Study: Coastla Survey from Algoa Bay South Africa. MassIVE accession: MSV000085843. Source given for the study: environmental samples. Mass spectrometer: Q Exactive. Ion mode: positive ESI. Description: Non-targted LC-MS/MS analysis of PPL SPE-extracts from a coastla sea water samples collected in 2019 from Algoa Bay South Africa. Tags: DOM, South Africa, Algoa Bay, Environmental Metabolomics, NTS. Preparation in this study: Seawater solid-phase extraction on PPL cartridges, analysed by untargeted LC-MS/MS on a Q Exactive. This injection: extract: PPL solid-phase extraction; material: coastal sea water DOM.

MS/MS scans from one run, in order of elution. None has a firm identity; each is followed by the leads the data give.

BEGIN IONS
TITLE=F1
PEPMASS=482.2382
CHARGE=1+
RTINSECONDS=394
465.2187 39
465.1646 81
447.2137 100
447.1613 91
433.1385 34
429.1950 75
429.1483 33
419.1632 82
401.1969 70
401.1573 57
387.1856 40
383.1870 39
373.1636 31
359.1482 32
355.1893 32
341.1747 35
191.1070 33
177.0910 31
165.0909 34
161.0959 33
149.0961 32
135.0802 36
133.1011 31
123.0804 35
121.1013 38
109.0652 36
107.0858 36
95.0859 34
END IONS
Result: C24H36NO9+; most likely C24H32O9 as [M+NH4]+. No structure assigned. Confidence 0.95.
Fragment ions: 95.0859: C7H11+; 107.0858: C8H11+; 109.0652: C7H9O+; 165.0909: C10H13O2+; 177.0910: C11H13O2+; 191.1070: C12H15O2+; 341.1747: C21H25O4+; 383.1870: C23H27O5+ (CH9NO4 lost); 401.1969: C23H29O6+ (CH7NO3 lost)

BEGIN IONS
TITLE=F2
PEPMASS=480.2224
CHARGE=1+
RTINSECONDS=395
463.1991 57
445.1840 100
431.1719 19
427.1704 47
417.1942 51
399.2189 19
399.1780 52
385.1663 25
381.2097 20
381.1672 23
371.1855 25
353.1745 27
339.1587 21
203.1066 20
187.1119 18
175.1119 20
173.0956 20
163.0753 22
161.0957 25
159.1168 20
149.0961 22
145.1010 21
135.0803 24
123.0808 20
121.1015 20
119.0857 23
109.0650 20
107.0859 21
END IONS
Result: C24H34NO9+; most likely C24H30O9 as [M+NH4]+. No structure assigned. Confidence 0.96.
Fragment ions: 107.0859: C8H11+; 109.0650: C7H9O+; 119.0857: C9H11+; 163.0753: C10H11O2+; 175.1119: C12H15O+; 203.1066: C13H15O2+; 339.1587: C21H23O4+; 353.1745: C22H25O4+; 371.1855: C22H27O5+; 385.1663: C22H25O6+ (C2H9NO3 lost); 431.1719: C23H27O8+ (CH7NO lost); 463.1991: C24H31O9+ (NH3 lost)

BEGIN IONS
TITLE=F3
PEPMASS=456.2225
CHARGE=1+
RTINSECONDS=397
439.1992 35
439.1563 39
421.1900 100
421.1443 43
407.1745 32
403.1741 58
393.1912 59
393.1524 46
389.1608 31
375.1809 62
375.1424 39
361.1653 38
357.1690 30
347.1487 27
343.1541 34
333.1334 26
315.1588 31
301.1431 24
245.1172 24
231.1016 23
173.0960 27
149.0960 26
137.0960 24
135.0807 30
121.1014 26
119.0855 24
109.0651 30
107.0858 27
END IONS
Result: C22H34NO9+; most likely C22H30O9 as [M+NH4]+. No structure assigned. Confidence 0.90.
Fragment ions: 107.0858: C8H11+; 109.0651: C7H9O+; 119.0855: C9H11+; 137.0960: C9H13O+; 231.1016: C14H15O3+; 245.1172: C15H17O3+; 315.1588: C19H23O4+; 343.1541: C20H23O5+; 347.1487: C19H23O6+; 361.1653: C20H25O6+ (C2H9NO3 lost); 375.1809: C21H27O6+ (CH7NO3 lost); 389.1608: C21H25O7+ (CH9NO2 lost); 393.1912: C21H29O7+ (CH5NO2 lost)

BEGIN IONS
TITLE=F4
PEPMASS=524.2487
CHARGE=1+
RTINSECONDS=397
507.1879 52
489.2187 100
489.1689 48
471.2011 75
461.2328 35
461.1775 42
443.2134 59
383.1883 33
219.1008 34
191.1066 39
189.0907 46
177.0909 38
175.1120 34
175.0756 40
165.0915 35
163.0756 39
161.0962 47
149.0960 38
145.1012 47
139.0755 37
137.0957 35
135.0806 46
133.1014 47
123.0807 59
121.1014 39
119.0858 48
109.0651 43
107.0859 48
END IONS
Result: Ion formula C26H38NO10+; adduct and structure open. Confidence 0.99.
Fragment ions: 107.0859: C8H11+; 109.0651: C7H9O+; 119.0858: C9H11+; 137.0957: C9H13O+; 139.0755: C8H11O2+; 163.0756: C10H11O2+; 165.0915: C10H13O2+; 175.0756: C11H11O2+; 175.1120: C12H15O+; 177.0909: C11H13O2+; 189.0907: C12H13O2+; 191.1066: C12H15O2+; 471.2011: C26H31O8+ (2 H2O + NH3 lost)

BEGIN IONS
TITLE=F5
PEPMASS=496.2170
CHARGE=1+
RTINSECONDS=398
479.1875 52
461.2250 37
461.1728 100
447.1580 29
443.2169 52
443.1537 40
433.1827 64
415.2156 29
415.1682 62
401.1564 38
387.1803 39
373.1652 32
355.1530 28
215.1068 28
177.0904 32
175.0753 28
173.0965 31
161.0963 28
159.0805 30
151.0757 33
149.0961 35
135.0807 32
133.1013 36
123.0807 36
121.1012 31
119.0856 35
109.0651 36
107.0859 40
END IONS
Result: Ion formula C24H34NO10+; adduct and structure open. Confidence 0.99.
Fragment ions: 107.0859: C8H11+; 109.0651: C7H9O+; 119.0856: C9H11+; 151.0757: C9H11O2+; 159.0805: C11H11O+; 175.0753: C11H11O2+; 177.0904: C11H13O2+; 215.1068: C14H15O2+; 373.1652: C21H25O6+; 387.1803: C22H27O6+; 443.2169: C21H33NO9+•

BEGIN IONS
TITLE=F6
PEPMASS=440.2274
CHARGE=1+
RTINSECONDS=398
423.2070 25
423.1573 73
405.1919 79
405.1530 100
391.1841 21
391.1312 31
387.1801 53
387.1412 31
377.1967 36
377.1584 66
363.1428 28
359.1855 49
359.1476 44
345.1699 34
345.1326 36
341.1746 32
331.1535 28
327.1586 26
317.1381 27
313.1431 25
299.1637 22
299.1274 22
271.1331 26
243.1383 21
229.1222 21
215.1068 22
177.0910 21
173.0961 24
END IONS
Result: C22H34NO8+; most likely C22H30O8 as [M+NH4]+. No structure assigned. Confidence 0.93.
Fragment ions: 177.0910: C11H13O2+; 215.1068: C14H15O2+; 229.1222: C15H17O2+; 243.1383: C16H19O2+; 299.1637: C19H23O3+; 313.1431: C19H21O4+; 327.1586: C20H23O4+; 331.1535: C19H23O5+; 341.1746: C21H25O4+ (CH9NO4 lost); 345.1699: C20H25O5+ (C2H9NO3 lost); 359.1855: C21H27O5+ (CH7NO3 lost); 377.1967: C21H29O6+ (CH5NO2 lost); 387.1801: C22H27O6+ (2 H2O + NH3 lost); 405.1919: C22H29O7+ (H2O + NH3 lost)

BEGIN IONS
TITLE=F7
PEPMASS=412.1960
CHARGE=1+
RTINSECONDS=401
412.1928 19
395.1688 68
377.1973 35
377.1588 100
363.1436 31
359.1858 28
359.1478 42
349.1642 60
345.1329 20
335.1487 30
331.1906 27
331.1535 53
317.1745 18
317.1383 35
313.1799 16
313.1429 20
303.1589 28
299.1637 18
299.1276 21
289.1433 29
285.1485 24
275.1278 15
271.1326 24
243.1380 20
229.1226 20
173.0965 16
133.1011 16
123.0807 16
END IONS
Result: C20H30NO8+; most likely C20H26O8 as [M+NH4]+. No structure assigned. Confidence 0.99.
Fragment ions: 229.1226: C15H17O2+; 243.1380: C16H19O2+; 271.1326: C17H19O3+; 275.1278: C16H19O4+; 285.1485: C18H21O3+; 289.1433: C17H21O4+; 299.1276: C18H19O4+; 299.1637: C19H23O3+; 303.1589: C18H23O4+; 313.1429: C19H21O4+ (CH9NO4 lost); 317.1383: C18H21O5+ (C2H9NO3 lost); 317.1745: C19H25O4+ (CH5NO4 lost); 331.1535: C19H23O5+ (CH7NO3 lost); 335.1487: C18H23O6+ (C2H7NO2 lost); 345.1329: C19H21O6+ (CH9NO2 lost); 349.1642: C19H25O6+ (CH5NO2 lost); 363.1436: C19H23O7+ (CH7NO lost); 412.1928: C20H30NO8+ (precursor)

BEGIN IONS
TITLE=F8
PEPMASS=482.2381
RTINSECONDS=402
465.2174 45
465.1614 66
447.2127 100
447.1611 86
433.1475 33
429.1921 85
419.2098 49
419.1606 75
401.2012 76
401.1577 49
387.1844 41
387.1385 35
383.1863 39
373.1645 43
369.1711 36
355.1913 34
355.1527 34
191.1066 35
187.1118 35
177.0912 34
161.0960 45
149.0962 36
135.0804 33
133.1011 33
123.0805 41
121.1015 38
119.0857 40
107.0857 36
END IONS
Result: C24H36NO9+; most likely C24H32O9 as [M+NH4]+. No structure assigned. Confidence 0.96.
Fragment ions: 107.0857: C8H11+; 119.0857: C9H11+; 177.0912: C11H13O2+; 191.1066: C12H15O2+; 355.1913: C22H27O4+; 369.1711: C22H25O5+; 373.1645: C21H25O6+; 383.1863: C23H27O5+ (CH9NO4 lost); 429.1921: C24H29O7+ (2 H2O + NH3 lost)
